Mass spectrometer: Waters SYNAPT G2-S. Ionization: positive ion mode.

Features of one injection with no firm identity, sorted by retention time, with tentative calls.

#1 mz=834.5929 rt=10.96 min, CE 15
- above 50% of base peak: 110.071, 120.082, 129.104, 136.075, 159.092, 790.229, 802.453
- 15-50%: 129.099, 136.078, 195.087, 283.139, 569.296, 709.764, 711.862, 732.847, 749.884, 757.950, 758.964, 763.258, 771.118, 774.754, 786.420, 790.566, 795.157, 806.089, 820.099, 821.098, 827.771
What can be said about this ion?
Not annotated. The spectrum may be mixed.

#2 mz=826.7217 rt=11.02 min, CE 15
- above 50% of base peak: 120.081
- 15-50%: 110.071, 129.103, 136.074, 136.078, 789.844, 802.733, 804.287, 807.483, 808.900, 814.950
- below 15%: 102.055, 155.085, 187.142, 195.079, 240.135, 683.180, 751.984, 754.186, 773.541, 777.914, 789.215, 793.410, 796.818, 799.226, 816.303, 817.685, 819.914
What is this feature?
Unassigned. The spectrum may be mixed.

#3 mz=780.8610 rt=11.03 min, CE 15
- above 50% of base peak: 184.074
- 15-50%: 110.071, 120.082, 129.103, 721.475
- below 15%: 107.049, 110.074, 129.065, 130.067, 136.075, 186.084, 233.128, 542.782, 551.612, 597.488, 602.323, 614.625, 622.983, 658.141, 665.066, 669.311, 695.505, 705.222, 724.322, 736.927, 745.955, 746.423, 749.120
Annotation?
Unknown. The spectrum may be mixed.

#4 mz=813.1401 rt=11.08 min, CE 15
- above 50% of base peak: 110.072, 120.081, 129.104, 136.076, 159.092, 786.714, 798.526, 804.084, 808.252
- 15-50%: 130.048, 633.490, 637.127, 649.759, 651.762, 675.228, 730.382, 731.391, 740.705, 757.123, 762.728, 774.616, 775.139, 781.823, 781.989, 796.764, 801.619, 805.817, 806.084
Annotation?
Unknown. The spectrum may be mixed.

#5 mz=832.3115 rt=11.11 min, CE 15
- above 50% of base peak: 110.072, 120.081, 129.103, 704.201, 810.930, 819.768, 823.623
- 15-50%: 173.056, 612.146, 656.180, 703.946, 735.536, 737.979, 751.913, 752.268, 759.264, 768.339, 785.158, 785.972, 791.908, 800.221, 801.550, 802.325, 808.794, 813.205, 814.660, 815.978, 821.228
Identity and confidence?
Unknown. The spectrum may be mixed.

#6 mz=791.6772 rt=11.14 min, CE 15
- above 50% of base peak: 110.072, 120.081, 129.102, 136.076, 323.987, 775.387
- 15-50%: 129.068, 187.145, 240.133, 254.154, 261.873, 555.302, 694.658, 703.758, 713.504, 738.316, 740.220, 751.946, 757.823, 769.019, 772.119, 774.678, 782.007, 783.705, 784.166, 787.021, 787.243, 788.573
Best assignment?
Not annotated. The spectrum may be mixed.

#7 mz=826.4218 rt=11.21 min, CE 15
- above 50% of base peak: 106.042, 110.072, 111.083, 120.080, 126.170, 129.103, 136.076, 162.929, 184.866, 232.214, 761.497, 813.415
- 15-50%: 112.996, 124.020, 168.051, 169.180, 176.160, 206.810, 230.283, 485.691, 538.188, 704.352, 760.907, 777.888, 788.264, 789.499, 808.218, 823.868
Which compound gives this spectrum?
No confident match or formula. The spectrum may be mixed.

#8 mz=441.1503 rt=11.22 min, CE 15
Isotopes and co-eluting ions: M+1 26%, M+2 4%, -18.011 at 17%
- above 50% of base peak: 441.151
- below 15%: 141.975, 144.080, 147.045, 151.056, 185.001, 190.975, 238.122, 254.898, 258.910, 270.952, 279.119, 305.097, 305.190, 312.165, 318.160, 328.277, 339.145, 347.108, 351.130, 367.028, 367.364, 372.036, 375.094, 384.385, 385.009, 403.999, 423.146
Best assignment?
Tentative composition C22H26NaO8+. This scan alone may not settle the call.

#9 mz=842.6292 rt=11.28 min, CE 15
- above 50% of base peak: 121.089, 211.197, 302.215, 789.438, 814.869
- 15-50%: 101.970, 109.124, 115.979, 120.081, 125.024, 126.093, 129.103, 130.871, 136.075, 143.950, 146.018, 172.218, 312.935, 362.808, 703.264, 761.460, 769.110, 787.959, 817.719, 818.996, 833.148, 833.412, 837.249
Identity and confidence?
No annotation. The spectrum may be mixed.

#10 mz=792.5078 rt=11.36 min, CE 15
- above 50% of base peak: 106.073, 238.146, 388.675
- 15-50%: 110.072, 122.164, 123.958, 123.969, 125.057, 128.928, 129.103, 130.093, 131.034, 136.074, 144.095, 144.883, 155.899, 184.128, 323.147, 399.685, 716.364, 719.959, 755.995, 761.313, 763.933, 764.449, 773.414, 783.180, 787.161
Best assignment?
No confident match or formula. The spectrum may be mixed.

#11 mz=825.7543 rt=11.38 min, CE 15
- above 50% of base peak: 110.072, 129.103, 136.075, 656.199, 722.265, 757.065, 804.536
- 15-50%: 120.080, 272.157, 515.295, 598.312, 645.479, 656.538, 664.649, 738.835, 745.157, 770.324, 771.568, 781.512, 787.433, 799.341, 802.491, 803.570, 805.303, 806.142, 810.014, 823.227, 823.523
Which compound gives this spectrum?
No annotation. The spectrum may be mixed.

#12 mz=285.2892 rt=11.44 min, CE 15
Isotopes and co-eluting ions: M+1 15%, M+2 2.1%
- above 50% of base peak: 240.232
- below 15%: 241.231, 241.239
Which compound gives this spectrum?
Tentative composition C17H37N2O+.
Chance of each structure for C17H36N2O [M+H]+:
N-[3-(Dimethylamino)propyl]dodecanamide, CCCCCCCCCCCC(=O)NCCCN(C)C: 0.13
N-[2-(dimethylamino)ethyl]tridecanamide, CCCCCCCCCCCCC(=O)NCCN(C)C: 0.09
N-[3-(ethylamino)propyl]dodecanamide, CCCCCCCCCCCC(=O)NCCCNCC: 0.03
other: 0.75
Fragment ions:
240.232 C15H30NO+ loss of C2H7N

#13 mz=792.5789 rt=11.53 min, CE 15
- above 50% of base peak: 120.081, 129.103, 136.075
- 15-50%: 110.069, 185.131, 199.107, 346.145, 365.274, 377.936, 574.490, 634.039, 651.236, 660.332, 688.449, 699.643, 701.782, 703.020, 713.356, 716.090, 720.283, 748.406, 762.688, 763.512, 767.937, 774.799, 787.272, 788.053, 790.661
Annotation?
Not annotated. The spectrum may be mixed.

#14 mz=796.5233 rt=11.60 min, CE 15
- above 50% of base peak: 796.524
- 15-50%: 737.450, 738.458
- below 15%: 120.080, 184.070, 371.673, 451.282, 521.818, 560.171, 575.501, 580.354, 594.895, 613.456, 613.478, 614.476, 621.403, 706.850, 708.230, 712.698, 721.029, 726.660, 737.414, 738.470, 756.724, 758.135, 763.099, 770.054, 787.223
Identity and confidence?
Tentative composition C42H80KNO8P+. This ion alone may not settle the call. The spectrum may be mixed.

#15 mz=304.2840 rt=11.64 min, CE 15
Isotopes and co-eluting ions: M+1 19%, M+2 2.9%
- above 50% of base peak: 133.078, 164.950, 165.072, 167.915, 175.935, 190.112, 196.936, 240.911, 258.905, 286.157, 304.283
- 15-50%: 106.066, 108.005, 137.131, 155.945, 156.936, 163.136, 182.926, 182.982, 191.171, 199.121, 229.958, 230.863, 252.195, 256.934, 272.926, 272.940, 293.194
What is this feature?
Not annotated.

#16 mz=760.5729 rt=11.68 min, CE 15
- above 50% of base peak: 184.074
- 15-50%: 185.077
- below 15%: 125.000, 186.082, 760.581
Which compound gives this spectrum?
Probably PC 34:2, C42H80NO8P, as [M+H]+. The selected precursor is its M+2 isotope peak. The spectrum may be mixed.

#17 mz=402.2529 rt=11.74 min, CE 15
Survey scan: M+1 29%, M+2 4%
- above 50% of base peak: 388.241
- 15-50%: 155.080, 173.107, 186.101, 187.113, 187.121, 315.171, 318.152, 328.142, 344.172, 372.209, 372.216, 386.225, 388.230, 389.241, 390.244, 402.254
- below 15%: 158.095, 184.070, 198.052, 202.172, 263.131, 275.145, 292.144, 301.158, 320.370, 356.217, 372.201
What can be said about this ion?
No confident match or formula.

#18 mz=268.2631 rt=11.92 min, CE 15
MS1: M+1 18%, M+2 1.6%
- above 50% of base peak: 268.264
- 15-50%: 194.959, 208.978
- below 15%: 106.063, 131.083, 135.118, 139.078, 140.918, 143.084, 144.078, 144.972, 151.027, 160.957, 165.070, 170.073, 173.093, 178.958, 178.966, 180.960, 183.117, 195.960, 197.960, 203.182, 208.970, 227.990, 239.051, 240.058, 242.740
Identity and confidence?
Ion formula C17H34NO+; adduct and structure open. This scan alone may not settle the call.

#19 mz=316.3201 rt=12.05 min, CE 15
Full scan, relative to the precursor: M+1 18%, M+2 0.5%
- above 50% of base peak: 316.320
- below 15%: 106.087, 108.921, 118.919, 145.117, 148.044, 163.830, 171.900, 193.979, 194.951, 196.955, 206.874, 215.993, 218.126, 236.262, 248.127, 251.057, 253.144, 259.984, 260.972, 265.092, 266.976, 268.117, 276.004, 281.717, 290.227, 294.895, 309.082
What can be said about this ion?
Tentative composition C19H42NO2+.
